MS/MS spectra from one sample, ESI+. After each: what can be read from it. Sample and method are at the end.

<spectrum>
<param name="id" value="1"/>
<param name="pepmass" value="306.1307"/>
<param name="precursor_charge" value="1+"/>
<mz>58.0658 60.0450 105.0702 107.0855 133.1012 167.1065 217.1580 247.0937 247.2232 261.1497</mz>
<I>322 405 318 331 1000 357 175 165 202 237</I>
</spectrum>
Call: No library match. No confident formula. By mass alone: 107.0855 C8H11+, 105.0702 C8H9+. Retention 4.2 min.

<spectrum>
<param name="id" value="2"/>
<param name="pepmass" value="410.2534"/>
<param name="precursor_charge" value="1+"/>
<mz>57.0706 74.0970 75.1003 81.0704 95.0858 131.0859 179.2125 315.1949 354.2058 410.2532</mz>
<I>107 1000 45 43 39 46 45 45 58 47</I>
<annotation>"C4H9+" "C4H12N+" "" "C6H9+" "" "" "" "C20H27O3+ loss of C2H9NO3" "" "C22H36NO6+ (precursor)"</annotation>
</spectrum>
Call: Best ion formula, uncertain: C22H36NO6+. Confidence 0.68. Retention 4.4 min.
Ranked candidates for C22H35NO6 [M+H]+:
CCCCNC(=O)C1OC2OC3(CCCCC3)OC2C2OC3(CCCCC3)OC12, p=12%
not listed, p=88%

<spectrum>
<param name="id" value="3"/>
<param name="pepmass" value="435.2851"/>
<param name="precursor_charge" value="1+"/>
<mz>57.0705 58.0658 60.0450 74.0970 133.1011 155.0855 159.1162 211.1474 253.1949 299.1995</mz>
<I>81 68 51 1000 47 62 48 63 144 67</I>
<annotation>"C4H9+" "C3H8N+" "C2H6NO+" "C4H12N+" "" "C12H11+" "" "C16H19+" "C19H25+ loss of C5H14N2O5" ""</annotation>
</spectrum>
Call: Best ion formula, uncertain: C24H39N2O5+. Confidence 0.54. Retention 4.3 min.

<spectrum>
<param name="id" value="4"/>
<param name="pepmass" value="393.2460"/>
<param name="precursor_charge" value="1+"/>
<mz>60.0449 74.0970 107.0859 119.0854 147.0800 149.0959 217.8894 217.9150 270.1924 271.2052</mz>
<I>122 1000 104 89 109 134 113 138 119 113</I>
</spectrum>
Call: The ion is C22H34NO5+. The selected precursor is its M+1 isotope peak. Confidence 0.91. Retention 4.2 min.

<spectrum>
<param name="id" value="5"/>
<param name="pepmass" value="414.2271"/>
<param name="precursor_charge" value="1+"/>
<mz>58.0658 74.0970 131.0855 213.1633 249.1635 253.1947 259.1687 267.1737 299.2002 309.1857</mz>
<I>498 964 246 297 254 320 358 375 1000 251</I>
<annotation>"C3H8N+" "C4H12N+" "" "C16H21+" "C19H21+ loss of C5H11NO5" "C19H25+ loss of C5H7NO5" "C17H23O2+ loss of C7H9NO3" "C19H23O+ loss of C5H9NO4" "C20H27O2+ loss of C4H5NO3" "C21H25O2+ loss of C3H7NO3"</annotation>
</spectrum>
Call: Best ion formula, uncertain: C24H32NO5+. Confidence 0.57. Retention 4.0 min.

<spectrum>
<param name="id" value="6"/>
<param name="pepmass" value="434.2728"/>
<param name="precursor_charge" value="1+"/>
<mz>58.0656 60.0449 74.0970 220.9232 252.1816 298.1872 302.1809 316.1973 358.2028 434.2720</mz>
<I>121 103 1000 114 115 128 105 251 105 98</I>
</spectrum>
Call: Best ion formula, uncertain: C24H37N2O5+. The selected precursor is its M+1 isotope peak. Confidence 0.50. Retention 4.0 min.

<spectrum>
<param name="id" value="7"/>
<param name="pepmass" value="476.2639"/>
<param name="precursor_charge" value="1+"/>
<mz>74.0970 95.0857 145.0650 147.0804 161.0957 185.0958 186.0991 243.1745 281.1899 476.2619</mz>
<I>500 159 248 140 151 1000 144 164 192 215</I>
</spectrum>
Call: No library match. No confident formula. By mass alone: 161.0957 C11H13O+, 95.0857 C7H11+. Retention 4.2 min.

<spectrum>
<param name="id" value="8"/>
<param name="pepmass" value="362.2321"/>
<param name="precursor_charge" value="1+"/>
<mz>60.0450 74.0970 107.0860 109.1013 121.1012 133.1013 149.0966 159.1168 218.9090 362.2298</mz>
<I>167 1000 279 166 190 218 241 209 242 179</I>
<annotation>"C2H6NO+" "C4H12N+" "C8H11+" "C8H13+" "" "" "C10H13O+" "" "" "C21H32NO4+ (precursor)"</annotation>
</spectrum>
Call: Best ion formula, uncertain: C21H32NO4+. Confidence 0.80. Retention 4.1 min.

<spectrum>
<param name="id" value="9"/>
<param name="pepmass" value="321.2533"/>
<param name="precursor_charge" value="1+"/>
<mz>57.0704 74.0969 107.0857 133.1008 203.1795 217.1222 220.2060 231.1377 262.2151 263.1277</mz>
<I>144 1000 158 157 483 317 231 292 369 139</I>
<annotation>"C4H9+" "C4H12N+" "C8H11+" "" "C15H23+ loss of C4H10N2O2" "" "C15H26N+ loss of C4H7NO2" "" "" ""</annotation>
</spectrum>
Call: Best ion formula, uncertain: C19H33N2O2+. Confidence 0.79. Retention 4.3 min.

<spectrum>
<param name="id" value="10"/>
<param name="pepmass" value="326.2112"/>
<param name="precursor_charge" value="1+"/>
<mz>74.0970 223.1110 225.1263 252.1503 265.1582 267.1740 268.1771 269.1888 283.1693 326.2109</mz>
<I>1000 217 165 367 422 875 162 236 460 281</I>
<annotation>"C4H12N+" "C16H15O+ loss of C5H13NO" "" "C18H20O+•" "C19H21O+ loss of C2H7NO" "C19H23O+ loss of C2H5NO" "" "" "C19H23O2+ loss of C2H5N" "C21H28NO2+ (precursor)"</annotation>
</spectrum>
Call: Best ion formula, uncertain: C21H28NO2+. Confidence 0.79. Retention 4.3 min.

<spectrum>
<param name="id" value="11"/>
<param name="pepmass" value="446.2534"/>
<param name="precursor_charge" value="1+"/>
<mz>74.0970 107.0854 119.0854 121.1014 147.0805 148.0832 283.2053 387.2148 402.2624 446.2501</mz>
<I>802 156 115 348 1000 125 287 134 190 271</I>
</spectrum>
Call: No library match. No confident formula. By mass alone: 119.0854 C9H11+, 107.0854 C8H11+. Retention 4.3 min.

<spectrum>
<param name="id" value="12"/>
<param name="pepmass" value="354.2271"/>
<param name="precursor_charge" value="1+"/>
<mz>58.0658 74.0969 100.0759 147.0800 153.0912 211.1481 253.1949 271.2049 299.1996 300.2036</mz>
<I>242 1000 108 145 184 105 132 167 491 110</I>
<annotation>"" "" "" "C10H11O+" "C9H13O2+" "C16H19+ loss of C3H13NO5" "" "" "" ""</annotation>
</spectrum>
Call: Best ion formula, uncertain: C19H32NO5+. Confidence 0.80. Retention 4.1 min.

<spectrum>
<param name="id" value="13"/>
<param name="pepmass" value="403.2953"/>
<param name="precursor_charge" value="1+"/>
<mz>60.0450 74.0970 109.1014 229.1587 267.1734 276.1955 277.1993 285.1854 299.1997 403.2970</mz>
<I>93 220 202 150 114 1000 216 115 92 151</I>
<annotation>"C2H6NO+" "C4H12N+" "C8H13+" "C16H21O+ loss of C8H18N2O2" "" "C17H26NO2+ loss of C7H13NO" "" "C19H25O2+ loss of C5H14N2O" "C20H27O2+ loss of C4H12N2O" "C24H39N2O3+ (precursor)"</annotation>
</spectrum>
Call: Best ion formula, uncertain: C24H39N2O3+. Another ion of the same compound would help confirm this. Confidence 0.78. Retention 4.1 min.

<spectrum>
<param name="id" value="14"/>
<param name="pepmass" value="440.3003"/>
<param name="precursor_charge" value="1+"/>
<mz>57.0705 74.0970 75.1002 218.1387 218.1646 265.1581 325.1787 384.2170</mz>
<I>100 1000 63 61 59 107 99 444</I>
<annotation>"C4H9+" "C4H12N+" "" "C10H20NO4+" "" "" "" ""</annotation>
</spectrum>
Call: Best ion formula, uncertain: C24H42NO6+. Confidence 0.53. Retention 4.4 min.

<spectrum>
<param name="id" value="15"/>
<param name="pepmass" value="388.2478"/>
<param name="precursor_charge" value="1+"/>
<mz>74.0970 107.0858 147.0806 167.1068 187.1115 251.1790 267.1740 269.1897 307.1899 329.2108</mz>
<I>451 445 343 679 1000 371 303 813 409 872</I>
<annotation>"C4H12N+" "C8H11+" "C10H11O+" "C10H15O2+" "C13H15O+" "C19H23+ loss of C4H11NO4" "C19H23O+ loss of C4H11NO3" "C19H25O+ loss of C4H9NO3" "C18H27O4+ loss of C5H7N" "C21H29O3+ loss of C2H5NO"</annotation>
</spectrum>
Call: Best ion formula, uncertain: C23H34NO4+. Confidence 0.82. Retention 4.3 min.

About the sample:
Source given for the study: environmental samples
Instrument: Q Exactive HF
Preparation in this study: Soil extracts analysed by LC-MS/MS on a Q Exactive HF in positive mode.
Method: positive mode LC-MS/MS, Q Exactive HF
Setting: forest
Material: forest soil
Title: Tuebingen Forest Soil Meta-Metabolome
Keywords: Soil, Meta-Metabolome
